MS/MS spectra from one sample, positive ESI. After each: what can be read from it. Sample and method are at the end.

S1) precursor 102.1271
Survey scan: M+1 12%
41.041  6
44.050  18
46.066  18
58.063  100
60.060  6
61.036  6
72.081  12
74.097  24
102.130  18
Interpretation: Composition C6H16N+; not identified further. A better scan would help confirm this. Much of the strong signal is not assigned to this ion. RT = 3.0 min

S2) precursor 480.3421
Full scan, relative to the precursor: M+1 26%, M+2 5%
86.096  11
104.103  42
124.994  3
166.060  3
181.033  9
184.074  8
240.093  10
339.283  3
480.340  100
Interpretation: Composition C24H51NO6P+; not identified further. A better scan would help confirm this. RT = 3.0 min

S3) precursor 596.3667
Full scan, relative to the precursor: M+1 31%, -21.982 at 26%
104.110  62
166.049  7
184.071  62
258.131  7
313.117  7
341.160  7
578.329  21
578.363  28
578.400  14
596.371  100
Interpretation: Best ion formula, uncertain: C32H55NO7P+. A better scan would help confirm this. RT = 3.0 min

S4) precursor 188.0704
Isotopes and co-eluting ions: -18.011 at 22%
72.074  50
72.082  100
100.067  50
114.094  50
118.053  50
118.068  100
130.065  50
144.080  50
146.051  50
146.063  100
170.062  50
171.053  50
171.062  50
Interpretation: Best ion formula, uncertain: C11H10NO2+. May be an in-source fragment. Much of the strong signal is not assigned to this ion. RT = 3.0 min

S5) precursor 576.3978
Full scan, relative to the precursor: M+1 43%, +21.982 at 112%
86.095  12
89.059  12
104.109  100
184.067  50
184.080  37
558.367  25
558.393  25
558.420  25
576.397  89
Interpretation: Tentatively the lipid LPC 22:2 (C30H58NO7P, [M+H]+). RT = 3.0 min

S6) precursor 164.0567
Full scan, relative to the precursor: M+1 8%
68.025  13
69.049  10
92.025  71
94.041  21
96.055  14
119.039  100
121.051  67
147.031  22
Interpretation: C6H5N5O, seen as [M+H]+; assigned to Pterin, Nc1nc(O)c2nccnc2n1. Likely class: Pteridines and derivatives. Estimated probability 0.91. RT = 3.0 min.
Annotated peaks: m/z 121.051 C5H5N4+ (loss of HNCO); m/z 96.055 C4H6N3+ (loss of C2N2O); m/z 92.025 C4H2N3+ (loss of C2H4N2O)
Chance of each structure for C6H5N5O [M+H]+: 0.91 Pterin, Nc1nc(O)c2nccnc2n1; 0.03 2-imino-8-methylpurin-6-one, CC1=NC2=NC(N)=NC(=O)C2=N1; 0.06 none of these

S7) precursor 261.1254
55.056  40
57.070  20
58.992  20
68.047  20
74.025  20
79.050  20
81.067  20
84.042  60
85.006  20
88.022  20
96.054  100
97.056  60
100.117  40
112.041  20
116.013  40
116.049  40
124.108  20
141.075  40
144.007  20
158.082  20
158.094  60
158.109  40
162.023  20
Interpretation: By mass alone: 116.049 C8H6N+, 57.070 C4H9+. RT = 3.0 min

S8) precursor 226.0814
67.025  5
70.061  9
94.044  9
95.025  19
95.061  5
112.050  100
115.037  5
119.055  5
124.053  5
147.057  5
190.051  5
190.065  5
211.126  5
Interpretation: Tentatively Ancitabine, N=c1ccn2c(n1)OC1C(O)C(CO)OC12 (C9H11N3O4, [M+H]+). A better scan would help confirm this. Estimated probability 0.56. RT = 3.0 min.
Annotated peaks: m/z 112.050 C4H6N3O+ (loss of C5H6O3); m/z 95.061 C5H7N2+ (loss of C4H5NO4); m/z 95.025 C4H3N2O+ (loss of C5H9NO3)
Chance of each structure for C9H11N3O4 [M+H]+: 0.56 Ancitabine, N=c1ccn2c(n1)OC1C(O)C(CO)OC12; 0.07 3'-deoxy-3',4'-didehydro-cytidine, Nc1ccn(C2OC(CO)=CC2O)c(=O)n1; 0.07 N=c1ccn2c(n1)OCC1C(O)C(O)OC12; 0.06 N=c1ccn2c(n1)OC1C(CO)C(O)OC12; 0.24 none of these

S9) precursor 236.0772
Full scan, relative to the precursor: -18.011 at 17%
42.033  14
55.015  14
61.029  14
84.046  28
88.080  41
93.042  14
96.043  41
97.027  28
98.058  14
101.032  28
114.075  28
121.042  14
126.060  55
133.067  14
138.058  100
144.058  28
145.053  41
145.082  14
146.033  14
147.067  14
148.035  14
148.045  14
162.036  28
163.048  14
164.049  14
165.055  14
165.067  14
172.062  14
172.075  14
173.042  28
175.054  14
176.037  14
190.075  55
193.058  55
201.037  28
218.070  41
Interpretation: Best ion formula, uncertain: C9H10N5O3+. This spectrum alone may not be enough to confirm it. Much of the strong signal is not assigned to this ion. RT = 3.0 min

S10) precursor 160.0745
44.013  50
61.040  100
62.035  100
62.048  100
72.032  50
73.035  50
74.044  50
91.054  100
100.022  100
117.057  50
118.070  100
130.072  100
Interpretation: Best ion formula, uncertain: C10H10NO+. May be an in-source fragment. Much of the strong signal is not assigned to this ion. RT = 3.0 min

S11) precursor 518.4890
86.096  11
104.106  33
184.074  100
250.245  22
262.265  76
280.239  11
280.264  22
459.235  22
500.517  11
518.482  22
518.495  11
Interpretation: By mass alone: 104.106 C5H14NO+, 86.096 C5H12N+. Possible markers: 104.106 (choline). Ranked ion formulas (unconfirmed): C34H64NO2+ (74% of fragment height). The spectrum may be mixed. RT = 3.0 min

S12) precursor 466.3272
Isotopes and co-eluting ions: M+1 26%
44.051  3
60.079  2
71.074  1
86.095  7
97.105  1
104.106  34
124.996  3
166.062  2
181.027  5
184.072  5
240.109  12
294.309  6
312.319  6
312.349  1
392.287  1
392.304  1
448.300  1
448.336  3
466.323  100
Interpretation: By mass alone: 104.106 C5H14NO+, 86.095 C5H12N+, 44.051 C2H6N+. Possible markers: 104.106 (choline). Ranked ion formulas (unconfirmed): C25H44N3O5+ (66% of fragment height). RT = 3.0 min

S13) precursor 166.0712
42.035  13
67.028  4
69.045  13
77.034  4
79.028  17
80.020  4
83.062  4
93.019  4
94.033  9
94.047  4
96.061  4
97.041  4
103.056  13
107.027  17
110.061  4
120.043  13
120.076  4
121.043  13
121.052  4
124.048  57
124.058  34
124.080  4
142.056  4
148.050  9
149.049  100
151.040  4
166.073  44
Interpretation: Composition C6H8N5O+; not identified further. A better scan would help confirm this. Much of the strong signal is not assigned to this ion. RT = 3.0 min

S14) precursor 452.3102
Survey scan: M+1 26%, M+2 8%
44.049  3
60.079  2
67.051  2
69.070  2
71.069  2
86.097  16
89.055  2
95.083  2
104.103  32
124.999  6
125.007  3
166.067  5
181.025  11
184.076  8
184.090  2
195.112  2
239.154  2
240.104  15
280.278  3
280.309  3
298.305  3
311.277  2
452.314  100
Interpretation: Composition C22H47NO6P+; not identified further. RT = 3.0 min

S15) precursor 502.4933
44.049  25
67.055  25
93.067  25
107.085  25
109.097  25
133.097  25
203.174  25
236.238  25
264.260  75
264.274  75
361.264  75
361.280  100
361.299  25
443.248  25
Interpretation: By mass alone: 67.055 C5H7+, 44.049 C2H6N+. The spectrum may be mixed. RT = 3.0 min

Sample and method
Organism or sample type: Homo sapiens
Mass spectrometer: ABI Sciex 6600 TripleTOF
Material: Cultured cells
Strain: PLC/PRF/5 (PLC) hepatocellular carcinoma cell line
Genotype: wild type
Run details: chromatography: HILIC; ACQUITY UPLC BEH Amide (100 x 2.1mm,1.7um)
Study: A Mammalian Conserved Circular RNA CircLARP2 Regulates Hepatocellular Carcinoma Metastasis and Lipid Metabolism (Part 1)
